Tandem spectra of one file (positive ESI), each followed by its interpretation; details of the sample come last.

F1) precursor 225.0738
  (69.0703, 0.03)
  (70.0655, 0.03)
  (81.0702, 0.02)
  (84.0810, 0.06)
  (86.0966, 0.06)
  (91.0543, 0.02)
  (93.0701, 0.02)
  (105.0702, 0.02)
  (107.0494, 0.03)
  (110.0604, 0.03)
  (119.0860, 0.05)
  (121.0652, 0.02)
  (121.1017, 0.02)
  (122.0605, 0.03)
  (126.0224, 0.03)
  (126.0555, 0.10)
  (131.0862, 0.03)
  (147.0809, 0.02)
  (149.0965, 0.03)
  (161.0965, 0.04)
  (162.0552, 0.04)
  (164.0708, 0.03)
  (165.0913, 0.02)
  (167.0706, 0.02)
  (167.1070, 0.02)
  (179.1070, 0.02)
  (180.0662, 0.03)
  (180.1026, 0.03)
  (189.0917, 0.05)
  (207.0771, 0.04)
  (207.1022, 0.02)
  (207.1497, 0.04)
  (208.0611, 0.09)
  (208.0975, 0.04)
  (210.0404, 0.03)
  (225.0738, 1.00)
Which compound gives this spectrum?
Small ions: 122.0605 C7H8NO+, 93.0701 C7H9+, 81.0702 C6H9+, 70.0655 C4H8N+, 69.0703 C5H9+. Retention 101 s.

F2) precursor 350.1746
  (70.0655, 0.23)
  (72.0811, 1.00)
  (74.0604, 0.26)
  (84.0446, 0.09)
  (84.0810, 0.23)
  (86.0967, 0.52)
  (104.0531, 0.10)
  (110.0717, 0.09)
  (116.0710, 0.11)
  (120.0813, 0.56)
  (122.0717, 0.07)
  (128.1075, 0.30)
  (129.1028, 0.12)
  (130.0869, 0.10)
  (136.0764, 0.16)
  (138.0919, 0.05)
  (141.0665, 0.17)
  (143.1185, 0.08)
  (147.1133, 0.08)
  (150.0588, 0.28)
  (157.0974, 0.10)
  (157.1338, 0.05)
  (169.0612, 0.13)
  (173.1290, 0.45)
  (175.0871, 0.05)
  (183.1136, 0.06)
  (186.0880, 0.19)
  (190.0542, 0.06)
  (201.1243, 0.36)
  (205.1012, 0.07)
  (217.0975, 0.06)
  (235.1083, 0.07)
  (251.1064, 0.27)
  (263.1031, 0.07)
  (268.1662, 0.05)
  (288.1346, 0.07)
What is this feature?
Tentatively Val-Thr-Met, CSCCC(NC(=O)C(NC(=O)C(N)C(C)C)C(C)O)C(=O)O or a related isomer (C14H27N3O5S, [M+H]+). (p = 0.52). Retention 78 s.
Annotated peaks: 268.1662 C13H22N3O3+ (loss of CH6O2S) | 251.1064 C9H19N2O4S+ (loss of C5H9NO) | 235.1083 C12H15N2O3+ | 217.0975 C12H13N2O2+ | 205.1012 C8H17N2O2S+ | 201.1243 C9H17N2O3+ | 190.0542 C7H12NO3S+ | 186.0880 C7H12N3O3+ | 183.1136 C9H15N2O2+ | 175.0871 C10H11N2O+ | 173.1290 C8H17N2O2+ | 169.0612 C7H9N2O3+ | 157.1338 C8H17N2O+ | 157.0974 C7H13N2O2+ | 150.0588 C5H12NO2S+ | 147.1133 C6H15N2O2+ | 143.1185 C7H15N2O+ | 141.0665 C6H9N2O2+ | 138.0919 C8H12NO+ | 136.0764 C8H10NO+ | 130.0869 C6H12NO2+ | 129.1028 C6H13N2O+ | 128.1075 C7H14NO+ | 122.0717 C6H8N3+ | 120.0813 C8H10N+ | 116.0710 C5H10NO2+ | 110.0717 C5H8N3+ | 104.0531 C4H10NS+ | 86.0967 C5H12N+ | 84.0810 C5H10N+ | 84.0446 C4H6NO+ | 74.0604 C3H8NO+ | 72.0811 C4H10N+ | 70.0655 C4H8N+
Chance of each structure for C14H27N3O5S [M+H]+: Val-Thr-Met, CSCCC(NC(=O)C(NC(=O)C(N)C(C)C)C(C)O)C(=O)O: 0.39 | something else: 0.61

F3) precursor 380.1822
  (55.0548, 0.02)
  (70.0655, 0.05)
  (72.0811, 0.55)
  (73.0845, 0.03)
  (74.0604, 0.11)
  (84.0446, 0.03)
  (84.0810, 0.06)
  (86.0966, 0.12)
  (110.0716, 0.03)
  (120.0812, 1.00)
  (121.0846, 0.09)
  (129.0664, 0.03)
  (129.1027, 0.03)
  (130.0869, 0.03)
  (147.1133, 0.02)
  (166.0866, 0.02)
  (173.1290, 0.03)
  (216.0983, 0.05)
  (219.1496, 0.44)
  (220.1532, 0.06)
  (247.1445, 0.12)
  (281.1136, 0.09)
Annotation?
Tentatively Val-Phe-Asp, CC(C)C(N)C(=O)NC(Cc1ccccc1)C(=O)NC(CC(=O)O)C(=O)O or a related isomer (C18H25N3O6, [M+H]+). Class: Polypeptides. (p = 0.62). Retention 83 s.
Annotated peaks: 281.1136 C13H17N2O5+ (loss of C5H9NO) | 247.1445 C14H19N2O2+ | 219.1496 C13H19N2O+ | 216.0983 C8H14N3O4+ | 120.0812 C8H10N+ | 86.0966 C5H12N+ | 84.0810 C5H10N+ | 74.0604 C3H8NO+ | 72.0811 C4H10N+ | 70.0655 C4H8N+
Chance of each structure for C18H25N3O6 [M+H]+: Val-Phe-Asp, CC(C)C(N)C(=O)NC(Cc1ccccc1)C(=O)NC(CC(=O)O)C(=O)O: 0.62 | something else: 0.38

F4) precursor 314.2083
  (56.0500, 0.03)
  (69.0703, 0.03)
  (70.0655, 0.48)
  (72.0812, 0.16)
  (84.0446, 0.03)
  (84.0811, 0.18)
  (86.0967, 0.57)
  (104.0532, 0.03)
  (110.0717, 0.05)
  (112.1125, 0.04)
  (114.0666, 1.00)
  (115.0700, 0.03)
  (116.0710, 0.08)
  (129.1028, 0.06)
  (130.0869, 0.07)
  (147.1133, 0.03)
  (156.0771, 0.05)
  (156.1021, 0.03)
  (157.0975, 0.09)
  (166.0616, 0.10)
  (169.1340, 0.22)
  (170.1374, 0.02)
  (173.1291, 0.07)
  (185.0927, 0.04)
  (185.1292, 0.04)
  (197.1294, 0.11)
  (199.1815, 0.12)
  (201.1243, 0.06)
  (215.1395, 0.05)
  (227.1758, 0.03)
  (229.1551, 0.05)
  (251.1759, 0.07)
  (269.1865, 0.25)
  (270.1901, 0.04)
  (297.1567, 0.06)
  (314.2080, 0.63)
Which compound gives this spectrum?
Likely formula C15H27N3O4 ([M+H]+, ion C15H28N3O4+). (p = 0.71). Retention 81 s.
Annotated peaks: 314.2080 C15H28N3O4+ precursor | 269.1865 C14H25N2O3+ (loss of CH3NO) | 251.1759 C14H23N2O2+ (loss of CH5NO2) | 229.1551 C11H21N2O3+ (loss of C4H7NO) | 215.1395 C10H19N2O3+ (loss of C5H9NO) | 201.1243 C9H17N2O3+ | 199.1815 C11H23N2O+ | 197.1294 C10H17N2O2+ | 173.1291 C8H17N2O2+ | 169.1340 C9H17N2O+ | 166.0616 C7H8N3O2+ | 157.0975 C7H13N2O2+ | 156.0771 C6H10N3O2+ | 130.0869 C6H12NO2+ | 129.1028 C6H13N2O+ | 114.0666 C4H8N3O+ | 110.0717 C5H8N3+ | 86.0967 C5H12N+ | 84.0811 C5H10N+ | 72.0812 C4H10N+ | 70.0655 C4H8N+

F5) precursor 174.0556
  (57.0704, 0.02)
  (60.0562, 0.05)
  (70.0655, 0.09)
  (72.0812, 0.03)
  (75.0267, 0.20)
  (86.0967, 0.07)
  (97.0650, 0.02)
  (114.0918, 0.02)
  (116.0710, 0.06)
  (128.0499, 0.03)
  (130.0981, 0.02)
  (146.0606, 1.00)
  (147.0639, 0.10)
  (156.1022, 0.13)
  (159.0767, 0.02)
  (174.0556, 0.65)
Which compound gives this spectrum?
Tentative composition C10H8NO2+. A better scan would help confirm this. (p = 0.74). Retention 77 s.
Annotated peaks: 174.0556 C10H8NO2+ precursor | 146.0606 C9H8NO+ (loss of CO)
Chance of each structure for C10H7NO2 [M+H]+: 2-quinolinecarboxylic acid, O=C(O)c1ccc2ccccc2n1: 0.22 | something else: 0.78

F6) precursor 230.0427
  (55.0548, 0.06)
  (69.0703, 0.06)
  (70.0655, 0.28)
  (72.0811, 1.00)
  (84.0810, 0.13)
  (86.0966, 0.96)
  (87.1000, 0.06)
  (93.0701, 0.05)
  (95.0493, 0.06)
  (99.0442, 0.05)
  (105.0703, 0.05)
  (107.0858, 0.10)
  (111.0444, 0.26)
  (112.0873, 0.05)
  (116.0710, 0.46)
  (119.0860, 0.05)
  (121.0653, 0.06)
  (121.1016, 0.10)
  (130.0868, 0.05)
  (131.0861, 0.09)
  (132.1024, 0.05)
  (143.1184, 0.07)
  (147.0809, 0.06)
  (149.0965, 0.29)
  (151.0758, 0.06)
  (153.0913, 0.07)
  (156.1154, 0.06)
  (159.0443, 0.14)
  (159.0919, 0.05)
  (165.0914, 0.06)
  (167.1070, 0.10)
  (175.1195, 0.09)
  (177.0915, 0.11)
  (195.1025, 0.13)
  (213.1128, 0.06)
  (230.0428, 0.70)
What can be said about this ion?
Ion formula C10H9NNaO4+; adduct and structure open. This ion alone may not settle the call. Some main peaks are unassigned, so the spectrum may be mixed. Retention 99 s.

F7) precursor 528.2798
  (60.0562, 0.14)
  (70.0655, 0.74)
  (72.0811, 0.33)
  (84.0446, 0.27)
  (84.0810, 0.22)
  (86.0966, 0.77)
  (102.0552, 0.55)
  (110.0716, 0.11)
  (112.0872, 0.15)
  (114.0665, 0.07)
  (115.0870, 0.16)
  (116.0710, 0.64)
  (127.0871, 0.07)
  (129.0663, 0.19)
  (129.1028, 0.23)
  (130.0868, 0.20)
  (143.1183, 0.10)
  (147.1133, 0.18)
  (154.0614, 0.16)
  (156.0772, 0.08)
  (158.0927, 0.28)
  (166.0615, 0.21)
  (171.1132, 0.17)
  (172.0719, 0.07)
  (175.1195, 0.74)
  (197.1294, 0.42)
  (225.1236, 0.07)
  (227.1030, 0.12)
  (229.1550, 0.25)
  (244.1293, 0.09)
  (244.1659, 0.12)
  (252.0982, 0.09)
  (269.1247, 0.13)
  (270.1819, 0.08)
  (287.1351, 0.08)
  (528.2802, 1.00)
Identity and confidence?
Small ions: 172.0719 C6H10N3O3+, 171.1132 C8H15N2O2+, 158.0927 C6H12N3O2+, 156.0772 C6H10N3O2+, 154.0614 C6H8N3O2+, 147.1133 C6H15N2O2+, 143.1183 C7H15N2O+, 130.0868 C6H12NO2+, 129.1028 C6H13N2O+, 129.0663 C5H9N2O2+, 127.0871 C6H11N2O+, 116.0710 C5H10NO2+, 115.0870 C5H11N2O+, 114.0665 C4H8N3O+, 112.0872 C5H10N3+, 110.0716 C5H8N3+, 102.0552 C4H8NO2+, 86.0966 C5H12N+, 84.0810 C5H10N+, 84.0446 C4H6NO+, 72.0811 C4H10N+, 70.0655 C4H8N+. Retention 78 s.

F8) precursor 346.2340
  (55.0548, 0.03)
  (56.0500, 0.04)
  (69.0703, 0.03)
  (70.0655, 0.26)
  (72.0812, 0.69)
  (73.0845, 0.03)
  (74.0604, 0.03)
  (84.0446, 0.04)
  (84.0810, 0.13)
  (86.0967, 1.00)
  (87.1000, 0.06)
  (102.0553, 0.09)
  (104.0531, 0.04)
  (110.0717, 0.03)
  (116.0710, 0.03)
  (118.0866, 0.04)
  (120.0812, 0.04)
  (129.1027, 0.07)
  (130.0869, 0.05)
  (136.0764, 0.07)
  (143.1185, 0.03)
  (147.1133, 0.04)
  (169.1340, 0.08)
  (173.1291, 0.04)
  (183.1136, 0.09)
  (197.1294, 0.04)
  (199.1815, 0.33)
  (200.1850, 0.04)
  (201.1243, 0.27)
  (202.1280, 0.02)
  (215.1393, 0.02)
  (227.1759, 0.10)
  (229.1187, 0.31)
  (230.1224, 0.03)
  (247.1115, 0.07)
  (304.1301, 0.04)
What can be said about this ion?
Tentatively Leu-Thr-Ile, CCC(C)C(NC(=O)C(NC(=O)C(N)CC(C)C)C(C)O)C(=O)O or a related isomer (C16H31N3O5, [M+H]+). Class: Polypeptides. (p = 0.51). Retention 85 s.
Annotated peaks: 229.1187 C10H17N2O4+ | 227.1759 C12H23N2O2+ | 201.1243 C9H17N2O3+ | 199.1815 C11H23N2O+ | 197.1294 C10H17N2O2+ | 183.1136 C9H15N2O2+ | 169.1340 C9H17N2O+ | 147.1133 C6H15N2O2+ | 136.0764 C8H10NO+ | 130.0869 C6H12NO2+ | 129.1027 C6H13N2O+ | 118.0866 C5H12NO2+ | 102.0553 C4H8NO2+ | 86.0967 C5H12N+ | 84.0810 C5H10N+ | 84.0446 C4H6NO+ | 72.0812 C4H10N+ | 70.0655 C4H8N+

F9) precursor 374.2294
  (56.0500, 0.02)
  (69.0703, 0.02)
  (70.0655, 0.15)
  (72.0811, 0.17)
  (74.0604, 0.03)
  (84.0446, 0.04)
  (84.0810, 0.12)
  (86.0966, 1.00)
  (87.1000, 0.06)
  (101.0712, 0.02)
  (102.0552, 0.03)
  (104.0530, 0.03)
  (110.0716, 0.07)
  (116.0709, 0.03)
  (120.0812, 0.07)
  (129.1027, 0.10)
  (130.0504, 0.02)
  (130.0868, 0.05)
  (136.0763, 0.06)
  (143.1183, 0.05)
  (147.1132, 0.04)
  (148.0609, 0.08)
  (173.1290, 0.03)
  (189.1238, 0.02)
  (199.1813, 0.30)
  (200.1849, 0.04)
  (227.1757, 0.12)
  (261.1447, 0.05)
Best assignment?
Tentatively Ile-Ile-Glu, CCC(C)C(N)C(=O)NC(C(=O)NC(CCC(=O)O)C(=O)O)C(C)CC or a related isomer (C17H31N3O6, [M+H]+). (p = 0.51). Retention 99 s.
Annotated peaks: 261.1447 C11H21N2O5+ | 227.1757 C12H23N2O2+ | 199.1813 C11H23N2O+ | 148.0609 C5H10NO4+ | 147.1132 C6H15N2O2+ | 143.1183 C7H15N2O+ | 136.0763 C8H10NO+ | 130.0868 C6H12NO2+ | 129.1027 C6H13N2O+ | 120.0812 C8H10N+ | 110.0716 C5H8N3+ | 86.0966 C5H12N+ | 84.0810 C5H10N+ | 72.0811 C4H10N+ | 70.0655 C4H8N+
Chance of each structure for C17H31N3O6 [M+H]+: Ile-Ile-Glu, CCC(C)C(N)C(=O)NC(C(=O)NC(CCC(=O)O)C(=O)O)C(C)CC: 0.16 | Leu-Leu-Glu, CC(C)CC(N)C(=O)NC(CC(C)C)C(=O)NC(CCC(=O)O)C(=O)O: 0.10 | Ile-Leu-Glu, CCC(C)C(N)C(=O)NC(CC(C)C)C(=O)NC(CCC(=O)O)C(=O)O: 0.07 | Leu-Ile-Glu, CCC(C)C(NC(=O)C(N)CC(C)C)C(=O)NC(CCC(=O)O)C(=O)O: 0.05 | something else: 0.62

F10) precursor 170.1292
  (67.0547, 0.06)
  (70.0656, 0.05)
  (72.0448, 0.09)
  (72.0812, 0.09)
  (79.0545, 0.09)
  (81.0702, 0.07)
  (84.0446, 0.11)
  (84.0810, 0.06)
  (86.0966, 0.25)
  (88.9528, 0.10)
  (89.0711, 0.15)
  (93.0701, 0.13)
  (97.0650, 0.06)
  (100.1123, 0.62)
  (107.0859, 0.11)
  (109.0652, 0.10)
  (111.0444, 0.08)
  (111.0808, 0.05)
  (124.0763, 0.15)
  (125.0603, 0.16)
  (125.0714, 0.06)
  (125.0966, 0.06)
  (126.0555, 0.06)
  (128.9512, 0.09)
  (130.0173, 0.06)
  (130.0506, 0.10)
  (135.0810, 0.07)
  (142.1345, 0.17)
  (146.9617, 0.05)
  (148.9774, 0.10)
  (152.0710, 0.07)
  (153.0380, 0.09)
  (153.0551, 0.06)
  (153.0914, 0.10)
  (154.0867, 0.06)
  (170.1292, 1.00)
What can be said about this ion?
Tentative composition C8H16N3O+. This spectrum alone may not be enough to confirm it. (p = 0.83). Retention 78 s.
Annotated peaks: 170.1292 C8H16N3O+ precursor | 142.1345 C7H16N3+ (loss of CO) | 125.0714 C6H9N2O+ (loss of C2H7N) | 124.0763 C7H10NO+ (loss of CH6N2) | 111.0808 C7H11O+ (loss of CH5N3) | 109.0652 C7H9O+ (loss of CH7N3) | 100.1123 C6H14N+ (loss of C2H2N2O) | 97.0650 C6H9O+ (loss of C2H7N3) | 93.0701 C7H9+ (loss of CH7N3O) | 89.0711 C3H9N2O+ (loss of C5H7N) | 86.0966 C5H12N+ (loss of C3H4N2O) | 84.0810 C5H10N+ (loss of C3H6N2O) | 84.0446 C4H6NO+ (loss of C4H10N2) | 81.0702 C6H9+ (loss of C2H7N3O) | 79.0545 C6H7+ (loss of C2H9N3O) | 72.0812 C4H10N+ (loss of C4H6N2O) | 72.0448 C3H6NO+ (loss of C5H10N2) | 70.0656 C4H8N+ | 67.0547 C5H7+

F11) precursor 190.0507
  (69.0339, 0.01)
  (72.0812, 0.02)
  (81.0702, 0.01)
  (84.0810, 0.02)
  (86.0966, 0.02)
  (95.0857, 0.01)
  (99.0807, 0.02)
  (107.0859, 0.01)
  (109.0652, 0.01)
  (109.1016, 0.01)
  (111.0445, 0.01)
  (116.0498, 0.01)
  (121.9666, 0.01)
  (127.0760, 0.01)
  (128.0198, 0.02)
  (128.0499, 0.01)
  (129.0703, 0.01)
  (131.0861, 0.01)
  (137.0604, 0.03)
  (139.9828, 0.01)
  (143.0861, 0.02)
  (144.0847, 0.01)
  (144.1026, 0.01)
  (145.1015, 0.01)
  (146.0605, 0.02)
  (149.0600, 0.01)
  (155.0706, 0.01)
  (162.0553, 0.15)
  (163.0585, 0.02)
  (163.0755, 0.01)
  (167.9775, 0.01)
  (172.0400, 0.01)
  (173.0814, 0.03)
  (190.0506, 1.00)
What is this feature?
Likely formula C10H7NO3 ([M+H]+, ion C10H8NO3+). Retention 85 s.

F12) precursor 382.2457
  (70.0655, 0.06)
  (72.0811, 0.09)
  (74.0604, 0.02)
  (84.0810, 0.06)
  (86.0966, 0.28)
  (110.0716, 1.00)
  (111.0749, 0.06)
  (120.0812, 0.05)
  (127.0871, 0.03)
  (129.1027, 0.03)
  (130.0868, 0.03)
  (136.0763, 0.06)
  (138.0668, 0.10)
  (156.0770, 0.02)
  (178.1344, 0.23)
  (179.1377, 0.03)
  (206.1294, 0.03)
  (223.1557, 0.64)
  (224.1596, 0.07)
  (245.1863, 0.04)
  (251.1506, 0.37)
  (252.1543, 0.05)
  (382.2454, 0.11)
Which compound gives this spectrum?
Tentatively CCC(C)C(NC(=O)C(Cc1cnc[nH]1)NC(=O)C(N)CC(C)C)C(=O)O or a related isomer (C18H31N5O4, [M+H]+). Class: Polypeptides. (p = 0.52). Retention 100 s.
Annotated peaks: 382.2454 C18H32N5O4+ precursor | 251.1506 C12H19N4O2+ | 223.1557 C11H19N4O+ | 178.1344 C10H16N3+ | 138.0668 C6H8N3O+ | 136.0763 C8H10NO+ | 120.0812 C8H10N+ | 110.0716 C5H8N3+ | 86.0966 C5H12N+ | 84.0810 C5H10N+ | 72.0811 C4H10N+ | 70.0655 C4H8N+

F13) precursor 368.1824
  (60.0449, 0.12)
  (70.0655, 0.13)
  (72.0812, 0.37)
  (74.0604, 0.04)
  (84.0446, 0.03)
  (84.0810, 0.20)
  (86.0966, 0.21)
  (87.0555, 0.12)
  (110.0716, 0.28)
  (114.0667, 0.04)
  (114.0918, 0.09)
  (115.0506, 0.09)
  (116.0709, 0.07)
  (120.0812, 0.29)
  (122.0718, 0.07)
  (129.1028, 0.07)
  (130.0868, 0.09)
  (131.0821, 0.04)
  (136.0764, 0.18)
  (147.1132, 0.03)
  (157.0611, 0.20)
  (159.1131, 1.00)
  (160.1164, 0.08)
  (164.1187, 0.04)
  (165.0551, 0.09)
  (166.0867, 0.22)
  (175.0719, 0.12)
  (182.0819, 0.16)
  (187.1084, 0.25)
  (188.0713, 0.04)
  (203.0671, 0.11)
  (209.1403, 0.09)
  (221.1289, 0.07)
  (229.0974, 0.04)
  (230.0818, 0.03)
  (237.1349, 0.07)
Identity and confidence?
Tentatively Ser-Val-Tyr, CC(C)C(NC(=O)C(N)CO)C(=O)NC(Cc1ccc(O)cc1)C(=O)O or a related isomer (C17H25N3O6, [M+H]+). (p = 0.52). Retention 77 s.
Annotated peaks: 237.1349 C10H21O6+ | 221.1289 C12H17N2O2+ | 203.0671 C7H11N2O5+ | 187.1084 C8H15N2O3+ | 182.0819 C9H12NO3+ | 175.0719 C6H11N2O4+ | 166.0867 C9H12NO2+ | 165.0551 C9H9O3+ | 159.1131 C7H15N2O2+ | 157.0611 C6H9N2O3+ | 136.0764 C8H10NO+ | 131.0821 C5H11N2O2+ | 130.0868 C6H12NO2+ | 129.1028 C6H13N2O+ | 122.0718 C6H8N3+ | 120.0812 C8H10N+ | 116.0709 C5H10NO2+ | 115.0506 C4H7N2O2+ | 114.0918 C6H12NO+ | 114.0667 C4H8N3O+ | 110.0716 C5H8N3+ | 87.0555 C3H7N2O+ | 86.0966 C5H12N+ | 84.0810 C5H10N+ | 74.0604 C3H8NO+ | 72.0812 C4H10N+ | 70.0655 C4H8N+ | 60.0449 C2H6NO+
Chance of each structure for C17H25N3O6 [M+H]+: Ser-Val-Tyr, CC(C)C(NC(=O)C(N)CO)C(=O)NC(Cc1ccc(O)cc1)C(=O)O: 0.28 | Val-Ser-Tyr, CC(C)C(N)C(=O)NC(CO)C(=O)NC(Cc1ccc(O)cc1)C(=O)O: 0.05 | something else: 0.67

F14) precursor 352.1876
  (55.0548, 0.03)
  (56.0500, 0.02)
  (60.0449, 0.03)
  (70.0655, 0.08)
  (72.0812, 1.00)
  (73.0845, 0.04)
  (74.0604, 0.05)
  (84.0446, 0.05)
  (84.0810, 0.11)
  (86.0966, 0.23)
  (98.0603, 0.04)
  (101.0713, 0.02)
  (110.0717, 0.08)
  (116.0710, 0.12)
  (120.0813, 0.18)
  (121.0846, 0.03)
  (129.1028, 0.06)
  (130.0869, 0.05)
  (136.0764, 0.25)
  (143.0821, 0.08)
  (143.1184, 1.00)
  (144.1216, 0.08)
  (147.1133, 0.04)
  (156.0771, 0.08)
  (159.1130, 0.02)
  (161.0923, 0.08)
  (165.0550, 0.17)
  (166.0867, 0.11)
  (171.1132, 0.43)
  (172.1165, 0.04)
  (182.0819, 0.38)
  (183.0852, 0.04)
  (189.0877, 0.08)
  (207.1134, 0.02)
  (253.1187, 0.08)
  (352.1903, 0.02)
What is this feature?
Tentatively Ala-Val-Tyr, CC(N)C(=O)NC(C(=O)NC(Cc1ccc(O)cc1)C(=O)O)C(C)C or a related isomer (C17H25N3O5, [M+H]+). Class: Polypeptides. (p = 0.51). Retention 82 s.
Annotated peaks: 352.1903 C17H26N3O5+ precursor | 253.1187 C12H17N2O4+ (loss of C5H9NO) | 189.0877 C7H13N2O4+ | 182.0819 C9H12NO3+ | 171.1132 C8H15N2O2+ | 166.0867 C9H12NO2+ | 165.0550 C9H9O3+ | 161.0923 C6H13N2O3+ | 156.0771 C6H10N3O2+ | 147.1133 C6H15N2O2+ | 143.1184 C7H15N2O+ | 143.0821 C6H11N2O2+ | 136.0764 C8H10NO+ | 130.0869 C6H12NO2+ | 129.1028 C6H13N2O+ | 120.0813 C8H10N+ | 116.0710 C5H10NO2+ | 110.0717 C5H8N3+ | 86.0966 C5H12N+ | 84.0810 C5H10N+ | 84.0446 C4H6NO+ | 74.0604 C3H8NO+ | 72.0812 C4H10N+ | 70.0655 C4H8N+
Chance of each structure for C17H25N3O5 [M+H]+: Ala-Val-Tyr, CC(N)C(=O)NC(C(=O)NC(Cc1ccc(O)cc1)C(=O)O)C(C)C: 0.51 | Val-Ala-Tyr, CC(NC(=O)C(N)C(C)C)C(=O)NC(Cc1ccc(O)cc1)C(=O)O: 0.10 | Gly-Leu-Tyr, CC(C)CC(NC(=O)CN)C(=O)NC(Cc1ccc(O)cc1)C(=O)O: 0.08 | something else: 0.31

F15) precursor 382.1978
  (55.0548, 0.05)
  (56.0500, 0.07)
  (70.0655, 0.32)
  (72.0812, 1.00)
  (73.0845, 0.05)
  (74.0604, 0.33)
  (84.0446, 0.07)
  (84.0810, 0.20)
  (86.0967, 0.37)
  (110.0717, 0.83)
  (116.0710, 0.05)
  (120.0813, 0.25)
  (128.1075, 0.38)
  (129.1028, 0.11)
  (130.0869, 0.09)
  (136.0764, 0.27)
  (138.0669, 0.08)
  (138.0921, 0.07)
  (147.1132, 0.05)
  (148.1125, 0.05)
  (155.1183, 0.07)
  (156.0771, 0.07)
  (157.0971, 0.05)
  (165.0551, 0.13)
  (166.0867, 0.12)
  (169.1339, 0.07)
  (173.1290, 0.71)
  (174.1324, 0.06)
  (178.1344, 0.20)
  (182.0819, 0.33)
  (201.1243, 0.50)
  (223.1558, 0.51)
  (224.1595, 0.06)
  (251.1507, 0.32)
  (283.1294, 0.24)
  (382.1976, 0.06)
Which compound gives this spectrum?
Tentatively Val-Thr-Tyr, CC(C)C(N)C(=O)NC(C(=O)NC(Cc1ccc(O)cc1)C(=O)O)C(C)O or a related isomer (C18H27N3O6, [M+H]+). Class: Polypeptides. (p = 0.50). Retention 86 s.
Annotated peaks: 382.1976 C18H28N3O6+ precursor | 283.1294 C13H19N2O5+ (loss of C5H9NO) | 251.1507 C11H23O6+ | 201.1243 C9H17N2O3+ | 182.0819 C9H12NO3+ | 178.1344 C10H16N3+ | 173.1290 C8H17N2O2+ | 169.1339 C9H17N2O+ | 166.0867 C9H12NO2+ | 165.0551 C9H9O3+ | 157.0971 C7H13N2O2+ | 156.0771 C6H10N3O2+ | 155.1183 C8H15N2O+ | 148.1125 C10H14N+ | 147.1132 C6H15N2O2+ | 138.0921 C8H12NO+ | 138.0669 C6H8N3O+ | 136.0764 C8H10NO+ | 130.0869 C6H12NO2+ | 129.1028 C6H13N2O+ | 128.1075 C7H14NO+ | 120.0813 C8H10N+ | 116.0710 C5H10NO2+ | 110.0717 C5H8N3+ | 86.0967 C5H12N+ | 84.0810 C5H10N+ | 84.0446 C4H6NO+ | 74.0604 C3H8NO+ | 72.0812 C4H10N+ | 70.0655 C4H8N+ | 56.0500 C3H6N+ | 55.0548 C4H7+
Chance of each structure for C18H27N3O6 [M+H]+: Val-Thr-Tyr, CC(C)C(N)C(=O)NC(C(=O)NC(Cc1ccc(O)cc1)C(=O)O)C(C)O: 0.50 | Thr-Val-Tyr, CC(C)C(NC(=O)C(N)C(C)O)C(=O)NC(Cc1ccc(O)cc1)C(=O)O: 0.03 | something else: 0.47

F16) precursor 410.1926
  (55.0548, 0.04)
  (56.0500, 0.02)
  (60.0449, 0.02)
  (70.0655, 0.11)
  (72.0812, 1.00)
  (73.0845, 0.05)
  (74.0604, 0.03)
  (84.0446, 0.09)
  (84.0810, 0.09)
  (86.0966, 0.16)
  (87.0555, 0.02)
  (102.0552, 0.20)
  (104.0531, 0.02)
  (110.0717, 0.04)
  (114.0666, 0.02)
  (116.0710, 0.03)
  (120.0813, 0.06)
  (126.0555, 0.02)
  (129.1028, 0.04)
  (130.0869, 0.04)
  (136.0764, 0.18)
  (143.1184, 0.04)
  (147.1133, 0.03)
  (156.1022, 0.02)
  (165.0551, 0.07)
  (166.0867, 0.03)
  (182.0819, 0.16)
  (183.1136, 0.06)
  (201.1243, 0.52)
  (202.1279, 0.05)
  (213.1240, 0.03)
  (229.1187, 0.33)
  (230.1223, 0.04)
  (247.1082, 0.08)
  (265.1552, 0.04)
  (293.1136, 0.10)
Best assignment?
Tentatively Glu-Val-Tyr, CC(C)C(NC(=O)C(N)CCC(=O)O)C(=O)NC(Cc1ccc(O)cc1)C(=O)O or a related isomer (C19H27N3O7, [M+H]+). (p = 0.52). Retention 88 s.
Annotated peaks: 293.1136 C14H17N2O5+ | 247.1082 C13H15N2O3+ | 229.1187 C10H17N2O4+ | 201.1243 C9H17N2O3+ | 183.1136 C9H15N2O2+ | 182.0819 C9H12NO3+ | 165.0551 C9H9O3+ | 143.1184 C7H15N2O+ | 136.0764 C8H10NO+ | 130.0869 C6H12NO2+ | 129.1028 C6H13N2O+ | 120.0813 C8H10N+ | 110.0717 C5H8N3+ | 102.0552 C4H8NO2+ | 86.0966 C5H12N+ | 84.0810 C5H10N+ | 84.0446 C4H6NO+ | 72.0812 C4H10N+ | 70.0655 C4H8N+
Chance of each structure for C19H27N3O7 [M+H]+: Val-Glu-Tyr, CC(C)C(N)C(=O)NC(CCC(=O)O)C(=O)NC(Cc1ccc(O)cc1)C(=O)O: 0.15 | Glu-Val-Tyr, CC(C)C(NC(=O)C(N)CCC(=O)O)C(=O)NC(Cc1ccc(O)cc1)C(=O)O: 0.09 | something else: 0.76

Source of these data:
Organism: Mus musculus
MS platform: Q-Exactive
Study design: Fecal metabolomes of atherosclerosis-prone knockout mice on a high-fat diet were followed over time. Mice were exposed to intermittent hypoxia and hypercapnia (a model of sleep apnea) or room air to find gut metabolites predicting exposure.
Sample: material: feces
Project: assorted dataset
MassIVE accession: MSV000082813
